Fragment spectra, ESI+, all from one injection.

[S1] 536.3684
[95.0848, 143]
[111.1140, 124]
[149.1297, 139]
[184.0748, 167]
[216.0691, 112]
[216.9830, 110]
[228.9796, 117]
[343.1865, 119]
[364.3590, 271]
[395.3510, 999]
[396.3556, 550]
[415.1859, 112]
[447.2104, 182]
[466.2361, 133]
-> Tentative composition C27H55NO7P+. Retention time: 10.3 min.

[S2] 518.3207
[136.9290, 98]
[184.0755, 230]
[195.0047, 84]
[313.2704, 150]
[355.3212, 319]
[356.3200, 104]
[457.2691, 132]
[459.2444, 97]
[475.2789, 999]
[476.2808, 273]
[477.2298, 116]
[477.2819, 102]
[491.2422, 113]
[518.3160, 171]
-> Likely the lipid LPE 19:0 (C24H50NO7P, [M+Na]+). Retention time: 9.8 min.
Peak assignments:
- m/z 184.0755 C12H10NO+
- m/z 355.3212 C22H43O3+ loss of C2H7NNaO4P
- m/z 457.2691 C22H43NaO6P+ loss of C2H7NO
- m/z 459.2444 C21H41NaO7P+ loss of C3H9N
- m/z 475.2789 C22H45NaO7P+ loss of C2H5N
- m/z 518.3160 precursor

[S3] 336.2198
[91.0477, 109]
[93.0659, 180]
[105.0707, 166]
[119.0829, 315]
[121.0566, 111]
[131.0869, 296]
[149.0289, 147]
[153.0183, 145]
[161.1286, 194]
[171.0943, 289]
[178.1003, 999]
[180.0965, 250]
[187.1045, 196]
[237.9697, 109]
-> Low-mass fragments fit 105.0707 C8H9+. No confident formula. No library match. Retention time: 11.8 min.

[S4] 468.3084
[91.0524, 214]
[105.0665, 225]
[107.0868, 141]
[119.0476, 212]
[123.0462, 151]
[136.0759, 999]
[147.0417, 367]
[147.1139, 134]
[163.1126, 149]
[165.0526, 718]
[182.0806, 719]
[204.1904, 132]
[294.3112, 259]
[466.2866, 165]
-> Low-mass fragments fit 136.0759 C8H10NO+. Often a marker: 136.0759 (tyrosine immonium); isomers are possible. No confident formula. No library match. Retention time: 10.1 min.

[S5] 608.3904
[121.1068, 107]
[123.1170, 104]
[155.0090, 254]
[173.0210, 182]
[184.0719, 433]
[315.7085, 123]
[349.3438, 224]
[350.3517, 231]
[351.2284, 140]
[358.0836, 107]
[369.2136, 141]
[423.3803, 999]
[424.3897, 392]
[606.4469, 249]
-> A weak lead: LPS 24:1, C30H58NO9P, [M+H]+. Retention time: 11.4 min.
Peak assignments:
- m/z 123.1170 C9H15+
- m/z 155.0090 C3H8O5P+
- m/z 173.0210 C3H10O6P+
- m/z 184.0719 C5H15NO4P+
- m/z 349.3438 C24H45O+
- m/z 351.2284 C17H36O5P+
- m/z 369.2136 C19H31NO6+•
- m/z 423.3803 C27H51O3+ loss of C3H8NO6P

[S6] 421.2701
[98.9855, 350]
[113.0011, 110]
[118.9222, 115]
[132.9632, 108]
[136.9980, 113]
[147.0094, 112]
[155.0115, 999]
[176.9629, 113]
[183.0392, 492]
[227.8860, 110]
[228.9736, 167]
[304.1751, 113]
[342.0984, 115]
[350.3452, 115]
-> Tentative composition C21H42O6P+. Much of the strong signal is not assigned to this ion. Retention time: 9.8 min.

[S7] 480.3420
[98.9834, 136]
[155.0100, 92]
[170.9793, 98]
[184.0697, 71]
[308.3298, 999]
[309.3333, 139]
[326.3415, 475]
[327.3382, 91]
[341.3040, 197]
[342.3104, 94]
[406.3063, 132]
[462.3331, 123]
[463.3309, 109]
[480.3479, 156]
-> Tentative composition C24H51NO6P+. Class: Glycerophospholipids. Retention time: 10.0 min.
Peak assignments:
- m/z 98.9834 H4O4P+
- m/z 155.0100 C3H8O5P+
- m/z 308.3298 C21H42N+ loss of C3H9O6P
- m/z 326.3415 C21H44NO+ loss of C3H7O5P
- m/z 341.3040 C21H41O3+ loss of C3H10NO3P
- m/z 406.3063 C21H45NO4P+ loss of C3H6O2
- m/z 462.3331 C24H49NO5P+ loss of H2O
- m/z 480.3479 precursor

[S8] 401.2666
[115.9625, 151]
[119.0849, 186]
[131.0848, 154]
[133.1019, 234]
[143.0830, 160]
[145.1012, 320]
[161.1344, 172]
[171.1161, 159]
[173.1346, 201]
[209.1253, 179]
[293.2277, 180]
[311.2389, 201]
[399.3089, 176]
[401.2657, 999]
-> Tentative composition C25H37O4+. A better scan would help confirm this. Retention time: 10.2 min.

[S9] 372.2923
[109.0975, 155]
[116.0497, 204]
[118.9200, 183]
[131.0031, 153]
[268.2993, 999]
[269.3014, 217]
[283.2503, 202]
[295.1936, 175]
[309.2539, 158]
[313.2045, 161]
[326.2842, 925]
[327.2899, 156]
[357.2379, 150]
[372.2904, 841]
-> Tentative composition C21H42NO2S+. Retention time: 10.4 min.

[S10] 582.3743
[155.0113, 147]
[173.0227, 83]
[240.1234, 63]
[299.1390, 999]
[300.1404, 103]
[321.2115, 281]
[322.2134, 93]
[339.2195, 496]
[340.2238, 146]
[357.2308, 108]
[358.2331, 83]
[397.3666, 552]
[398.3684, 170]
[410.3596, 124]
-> Likely the lipid LPS 22:0 (C28H56NO9P, [M+H]+). A better scan would help confirm this. Retention time: 11.6 min.
Peak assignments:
- m/z 240.1234 C12H18NO4+
- m/z 299.1390 C15H24O4P+
- m/z 358.2331 C15H37NO6P+
- m/z 397.3666 C25H49O3+ loss of C3H8NO6P
- m/z 410.3596 C25H48NO3+ loss of C3H9O6P

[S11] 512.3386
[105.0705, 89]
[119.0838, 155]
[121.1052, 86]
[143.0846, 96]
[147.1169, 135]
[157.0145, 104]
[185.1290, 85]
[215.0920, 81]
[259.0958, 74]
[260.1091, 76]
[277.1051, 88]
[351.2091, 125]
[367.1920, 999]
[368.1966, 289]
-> Tentative composition C28H50NO5S+. A better scan would help confirm this. Retention time: 10.9 min.
Peak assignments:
- m/z 105.0705 C8H9+
- m/z 143.0846 C11H11+
- m/z 147.1169 C11H15+
- m/z 215.0920 C10H15O5+
- m/z 259.0958 C15H15O4+
- m/z 260.1091 C15H18NOS+
- m/z 367.1920 C20H31O4S+ loss of C8H19NO

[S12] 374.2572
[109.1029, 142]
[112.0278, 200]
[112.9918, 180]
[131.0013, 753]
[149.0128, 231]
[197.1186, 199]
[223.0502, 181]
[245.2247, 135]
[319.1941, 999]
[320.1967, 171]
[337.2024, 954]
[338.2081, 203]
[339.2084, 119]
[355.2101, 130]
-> No confident formula. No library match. Retention time: 10.2 min.

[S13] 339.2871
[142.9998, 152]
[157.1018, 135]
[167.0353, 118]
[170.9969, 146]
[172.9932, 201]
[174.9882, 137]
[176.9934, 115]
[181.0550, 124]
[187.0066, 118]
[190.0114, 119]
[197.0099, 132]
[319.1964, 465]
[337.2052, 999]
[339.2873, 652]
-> No confident formula. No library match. Retention time: 11.0 min.

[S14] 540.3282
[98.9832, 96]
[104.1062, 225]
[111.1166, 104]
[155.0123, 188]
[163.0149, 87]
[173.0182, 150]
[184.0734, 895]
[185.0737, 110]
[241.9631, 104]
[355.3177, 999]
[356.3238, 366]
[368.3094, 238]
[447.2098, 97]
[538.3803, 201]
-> Tentatively CCCCCCCCCCCCCCCCCC(=O)OCC(COP(=O)(O)OCC(N)C(=O)O)OC or a related isomer (C25H50NO9P, [M+H]+). Retention time: 10.0 min.
Peak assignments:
- m/z 98.9832 H4O4P+
- m/z 104.1062 C5H14NO+
- m/z 111.1166 C8H15+
- m/z 163.0149 C5H8O4P+
- m/z 184.0734 C5H15NO4P+
- m/z 355.3177 C22H43O3+ loss of C3H8NO6P

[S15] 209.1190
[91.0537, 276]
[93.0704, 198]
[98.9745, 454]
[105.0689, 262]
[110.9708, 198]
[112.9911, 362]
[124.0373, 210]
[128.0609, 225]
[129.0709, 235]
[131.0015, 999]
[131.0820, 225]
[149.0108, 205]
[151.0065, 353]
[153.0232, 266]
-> Low-mass fragments fit 93.0704 C7H9+. No confident formula. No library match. Retention time: 10.2 min.

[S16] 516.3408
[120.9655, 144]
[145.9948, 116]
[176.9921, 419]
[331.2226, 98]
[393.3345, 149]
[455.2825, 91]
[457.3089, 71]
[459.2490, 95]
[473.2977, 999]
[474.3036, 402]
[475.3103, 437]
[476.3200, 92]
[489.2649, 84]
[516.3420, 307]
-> A weak lead: LPE O-20:1, C25H52NO6P, [M+Na]+. Retention time: 10.4 min.
Peak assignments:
- m/z 176.9921 C3H7NaO5P+
- m/z 393.3345 C23H46NaO3+ loss of C2H6NO3P
- m/z 457.3089 C25H46O5P+ loss of H6NNaO
- m/z 473.2977 C23H47NaO6P+ loss of C2H5N
- m/z 516.3420 precursor

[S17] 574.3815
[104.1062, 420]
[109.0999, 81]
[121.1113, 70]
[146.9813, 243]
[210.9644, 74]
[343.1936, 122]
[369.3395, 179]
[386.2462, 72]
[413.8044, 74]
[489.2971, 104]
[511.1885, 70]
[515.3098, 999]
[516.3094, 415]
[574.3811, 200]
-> C28H58NNaO7P+; most likely C28H58NO7P as [M+Na]+. No structure assigned. Class: Glycerophospholipids. Retention time: 10.3 min.
Chance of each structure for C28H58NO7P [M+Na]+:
- CC(C)CCCCCCCCCCCCCC(C)CC(=O)OCC(O)COP(=O)([O-])OCC[N+](C)(C)C: 0.20
- CCCCCCCCCCCCCCCCOC(C)(C)C(COP(=O)([O-])OCC[N+](C)(C)C)OC(C)=O: 0.09
- none of these: 0.71
Peak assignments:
- m/z 104.1062 C5H14NO+
- m/z 109.0999 C8H13+
- m/z 146.9813 C2H5NaO4P+
- m/z 369.3395 C26H43N+•
- m/z 515.3098 C25H49NaO7P+ loss of C3H9N
- m/z 574.3811 precursor

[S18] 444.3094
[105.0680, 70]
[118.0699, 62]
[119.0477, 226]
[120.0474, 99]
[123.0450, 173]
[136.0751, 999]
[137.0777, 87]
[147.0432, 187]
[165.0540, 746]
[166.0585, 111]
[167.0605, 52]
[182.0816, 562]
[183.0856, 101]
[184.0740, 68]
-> No confident formula. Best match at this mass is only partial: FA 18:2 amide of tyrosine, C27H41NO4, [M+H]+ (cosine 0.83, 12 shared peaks). Retention time: 10.0 min.

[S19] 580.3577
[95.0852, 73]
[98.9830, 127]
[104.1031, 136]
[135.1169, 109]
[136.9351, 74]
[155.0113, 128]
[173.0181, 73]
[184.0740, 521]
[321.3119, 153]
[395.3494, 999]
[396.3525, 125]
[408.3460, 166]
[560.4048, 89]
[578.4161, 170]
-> Likely the lipid LPS 22:1 (C28H54NO9P, [M+H]+). Retention time: 10.6 min.
Peak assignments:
- m/z 95.0852 C7H11+
- m/z 98.9830 H4O4P+
- m/z 135.1169 C10H15+
- m/z 184.0740 C5H15NO4P+
- m/z 395.3494 C25H47O3+ loss of C3H8NO6P
- m/z 408.3460 C25H46NO3+ loss of C3H9O6P

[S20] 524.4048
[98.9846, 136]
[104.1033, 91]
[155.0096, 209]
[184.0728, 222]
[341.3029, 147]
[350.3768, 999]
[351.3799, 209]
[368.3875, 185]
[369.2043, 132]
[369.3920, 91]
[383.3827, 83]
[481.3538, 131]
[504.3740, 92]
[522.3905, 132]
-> Tentative composition C27H59NO6P+. Retention time: 11.2 min.
Peak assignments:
- m/z 98.9846 H4O4P+
- m/z 155.0096 C3H8O5P+
- m/z 184.0728 C5H15NO4P+
- m/z 341.3029 C21H41O3+ loss of C6H18NO3P
- m/z 350.3768 C24H48N+ loss of C3H11O6P
- m/z 368.3875 C24H50NO+ loss of C3H9O5P

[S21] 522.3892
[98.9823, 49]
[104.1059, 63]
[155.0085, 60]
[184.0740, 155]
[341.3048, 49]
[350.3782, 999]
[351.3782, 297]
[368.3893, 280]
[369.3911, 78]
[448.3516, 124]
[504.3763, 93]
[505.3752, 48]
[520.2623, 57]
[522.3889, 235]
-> A weak lead: LPE O-22:1, C27H56NO6P, [M+H]+. Retention time: 11.3 min.
Peak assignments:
- m/z 104.1059 C5H14NO+
- m/z 184.0740 C5H15NO4P+
- m/z 341.3048 C21H41O3+ loss of C6H16NO3P
- m/z 350.3782 C24H48N+ loss of C3H9O6P
- m/z 368.3893 C24H50NO+ loss of C3H7O5P
- m/z 448.3516 C24H51NO4P+ loss of C3H6O2
- m/z 522.3889 precursor

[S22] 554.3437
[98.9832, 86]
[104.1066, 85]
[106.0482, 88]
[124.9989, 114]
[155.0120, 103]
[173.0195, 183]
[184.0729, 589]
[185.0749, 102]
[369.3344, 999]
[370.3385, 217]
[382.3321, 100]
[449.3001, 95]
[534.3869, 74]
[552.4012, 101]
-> Likely the lipid LPS 20:0 (C26H52NO9P, [M+H]+). Retention time: 10.4 min.
Peak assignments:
- m/z 98.9832 H4O4P+
- m/z 104.1066 C5H14NO+
- m/z 124.9989 C2H6O4P+
- m/z 173.0195 C3H10O6P+
- m/z 184.0729 C5H15NO4P+
- m/z 369.3344 C23H45O3+ loss of C3H8NO6P
- m/z 382.3321 C23H44NO3+ loss of C3H9O6P
- m/z 449.3001 C23H46O6P+ loss of C3H7NO3

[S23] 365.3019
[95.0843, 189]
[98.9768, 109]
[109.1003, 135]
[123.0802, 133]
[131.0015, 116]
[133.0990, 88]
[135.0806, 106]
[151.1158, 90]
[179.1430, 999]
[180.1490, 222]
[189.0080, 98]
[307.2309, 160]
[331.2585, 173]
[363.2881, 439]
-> Low-mass fragments fit 135.0806 C9H11O+, 109.1003 C8H13+. Ranked ion formulas (unconfirmed): C23H41O3+ 0.18. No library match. Retention time: 11.3 min.

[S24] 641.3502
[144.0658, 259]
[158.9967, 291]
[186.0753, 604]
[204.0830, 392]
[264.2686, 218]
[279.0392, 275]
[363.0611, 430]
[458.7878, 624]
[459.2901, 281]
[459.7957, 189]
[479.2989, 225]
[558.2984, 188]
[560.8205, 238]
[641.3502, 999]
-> Precursor loses C6H10O5 to 479.2989. Low-mass fragments fit 144.0658 C6H10NO3+. No confident formula. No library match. Retention time: 11.7 min.

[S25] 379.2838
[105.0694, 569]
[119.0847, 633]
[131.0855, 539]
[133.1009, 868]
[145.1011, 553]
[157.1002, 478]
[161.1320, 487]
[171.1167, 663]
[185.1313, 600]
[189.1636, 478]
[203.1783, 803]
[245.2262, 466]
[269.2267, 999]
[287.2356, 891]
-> C23H39O4+; most likely C23H38O4 as [M+H]+. No structure assigned. Retention time: 10.2 min.
Peak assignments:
- m/z 105.0694 C8H9+
- m/z 119.0847 C9H11+
- m/z 131.0855 C10H11+
- m/z 133.1009 C10H13+
- m/z 145.1011 C11H13+
- m/z 157.1002 C12H13+
- m/z 161.1320 C12H17+
- m/z 171.1167 C13H15+
- m/z 185.1313 C14H17+ loss of C9H22O4
- m/z 189.1636 C14H21+ loss of C9H18O4
- m/z 203.1783 C15H23+ loss of C8H16O4
- m/z 245.2262 C18H29+ loss of C5H10O4
- m/z 269.2267 C20H29+ loss of C3H10O4
- m/z 287.2356 C20H31O+ loss of C3H8O3

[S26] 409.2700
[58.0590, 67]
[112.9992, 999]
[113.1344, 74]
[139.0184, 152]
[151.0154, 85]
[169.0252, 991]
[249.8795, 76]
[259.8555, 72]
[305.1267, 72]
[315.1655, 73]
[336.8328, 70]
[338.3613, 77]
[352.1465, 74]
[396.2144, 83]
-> Ranked ion formulas (unconfirmed): C20H42O6P+ 0.29. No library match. Retention time: 10.1 min.

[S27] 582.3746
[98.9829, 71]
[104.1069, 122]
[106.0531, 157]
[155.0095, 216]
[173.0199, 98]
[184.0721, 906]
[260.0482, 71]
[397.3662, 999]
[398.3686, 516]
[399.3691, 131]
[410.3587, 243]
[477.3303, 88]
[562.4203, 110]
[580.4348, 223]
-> A weak lead: LPS 22:0, C28H56NO9P, [M+H]+. Retention time: 11.2 min.
Peak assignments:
- m/z 104.1069 C5H14NO+
- m/z 155.0095 C3H8O5P+
- m/z 173.0199 C3H10O6P+
- m/z 184.0721 C5H15NO4P+
- m/z 397.3662 C25H49O3+ loss of C3H8NO6P
- m/z 477.3303 C25H50O6P+ loss of C3H7NO3

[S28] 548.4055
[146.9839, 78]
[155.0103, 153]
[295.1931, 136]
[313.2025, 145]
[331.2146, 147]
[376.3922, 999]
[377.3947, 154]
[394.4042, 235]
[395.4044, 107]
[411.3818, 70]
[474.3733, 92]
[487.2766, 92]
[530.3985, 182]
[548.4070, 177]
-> Likely the lipid LPE O-24:2 (C29H58NO6P, [M+H]+). Retention time: 11.4 min.
Peak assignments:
- m/z 146.9839 C4H4O4P+
- m/z 155.0103 C3H8O5P+
- m/z 376.3922 C26H50N+ loss of C3H9O6P
- m/z 394.4042 C26H52NO+ loss of C3H7O5P
- m/z 411.3818 C26H51O3+ loss of C3H8NO3P
- m/z 530.3985 C29H57NO5P+ loss of H2O
- m/z 548.4070 precursor

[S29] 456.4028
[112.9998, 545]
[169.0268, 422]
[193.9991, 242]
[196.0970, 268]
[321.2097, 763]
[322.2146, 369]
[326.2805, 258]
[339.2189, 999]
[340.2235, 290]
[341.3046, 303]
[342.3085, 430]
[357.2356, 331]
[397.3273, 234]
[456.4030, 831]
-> Precursor loses C3H9N to 397.3273. No confident formula. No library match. Retention time: 10.8 min.

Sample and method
Organism: Mus musculus
Instrument: maXis
Preparation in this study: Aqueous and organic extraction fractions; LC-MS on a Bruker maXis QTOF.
Sample: extract: aqueous
Data set: Mouse dataset
